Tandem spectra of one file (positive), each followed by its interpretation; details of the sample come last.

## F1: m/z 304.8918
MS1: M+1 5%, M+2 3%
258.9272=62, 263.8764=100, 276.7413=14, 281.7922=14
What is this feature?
Likely inorganic or metal-containing ion. This scan alone may not settle the call. It comes off at 1.7 min. Collision energy 35.

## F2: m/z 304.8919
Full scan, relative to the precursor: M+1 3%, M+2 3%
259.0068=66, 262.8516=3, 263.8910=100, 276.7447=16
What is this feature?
Likely inorganic or metal-containing ion. This scan alone may not settle the call. It comes off at 1.6 min. Collision energy 35.

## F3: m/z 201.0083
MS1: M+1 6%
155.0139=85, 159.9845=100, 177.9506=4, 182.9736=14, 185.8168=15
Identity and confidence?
Likely inorganic or metal-containing ion. This scan alone may not settle the call. It comes off at 1.7 min. Collision energy 35.

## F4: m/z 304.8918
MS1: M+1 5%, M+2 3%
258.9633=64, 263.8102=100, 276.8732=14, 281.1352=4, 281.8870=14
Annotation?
Likely inorganic or metal-containing ion. It comes off at 1.8 min. Collision energy 35.

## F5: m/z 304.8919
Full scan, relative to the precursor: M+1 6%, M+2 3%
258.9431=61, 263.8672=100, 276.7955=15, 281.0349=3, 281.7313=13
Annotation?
Likely inorganic or metal-containing ion. It comes off at 1.6 min. Collision energy 35.

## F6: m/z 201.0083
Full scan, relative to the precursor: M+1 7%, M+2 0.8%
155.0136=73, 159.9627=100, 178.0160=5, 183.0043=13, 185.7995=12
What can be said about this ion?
Likely inorganic or metal-containing ion. This scan alone may not settle the call. It comes off at 1.6 min. Collision energy 35.

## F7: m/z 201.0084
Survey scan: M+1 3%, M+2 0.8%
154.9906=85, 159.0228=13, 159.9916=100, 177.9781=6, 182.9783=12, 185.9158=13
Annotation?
Likely calcium adduct ion: CaC9H7NO2+. It comes off at 1.6 min. Collision energy 35.

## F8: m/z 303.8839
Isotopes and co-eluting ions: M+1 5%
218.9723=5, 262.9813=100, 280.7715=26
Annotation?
Likely inorganic or metal-containing ion. It comes off at 1.6 min. Collision energy 35.

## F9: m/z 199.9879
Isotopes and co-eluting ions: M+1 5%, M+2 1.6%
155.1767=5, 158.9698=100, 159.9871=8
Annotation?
Likely inorganic or metal-containing ion. It comes off at 1.7 min. Collision energy 35.

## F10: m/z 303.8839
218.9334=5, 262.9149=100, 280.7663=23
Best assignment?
Likely inorganic or metal-containing ion. It comes off at 1.6 min. Collision energy 35.

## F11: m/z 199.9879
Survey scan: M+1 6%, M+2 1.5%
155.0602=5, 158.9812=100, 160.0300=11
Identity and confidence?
Likely inorganic or metal-containing ion. It comes off at 1.6 min. Collision energy 35.

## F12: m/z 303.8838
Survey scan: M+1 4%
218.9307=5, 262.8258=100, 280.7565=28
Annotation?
Likely inorganic or metal-containing ion. It comes off at 1.7 min. Collision energy 35.

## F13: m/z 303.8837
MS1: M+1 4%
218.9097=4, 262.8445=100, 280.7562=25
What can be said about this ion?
Likely inorganic or metal-containing ion. It comes off at 1.7 min. Collision energy 35.

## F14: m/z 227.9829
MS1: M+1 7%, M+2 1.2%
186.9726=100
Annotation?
Likely inorganic or metal-containing ion. This scan alone may not settle the call. It comes off at 1.6 min. Collision energy 35.

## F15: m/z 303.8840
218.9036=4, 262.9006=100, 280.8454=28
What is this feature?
Likely inorganic or metal-containing ion. It comes off at 1.6 min. Collision energy 35.

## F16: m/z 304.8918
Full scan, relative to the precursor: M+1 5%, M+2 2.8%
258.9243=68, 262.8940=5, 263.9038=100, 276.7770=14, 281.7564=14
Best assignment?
Likely inorganic or metal-containing ion. It comes off at 1.7 min. Collision energy 35.

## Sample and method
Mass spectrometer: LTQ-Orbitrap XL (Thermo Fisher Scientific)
Sample metadata: blank or medium control
Data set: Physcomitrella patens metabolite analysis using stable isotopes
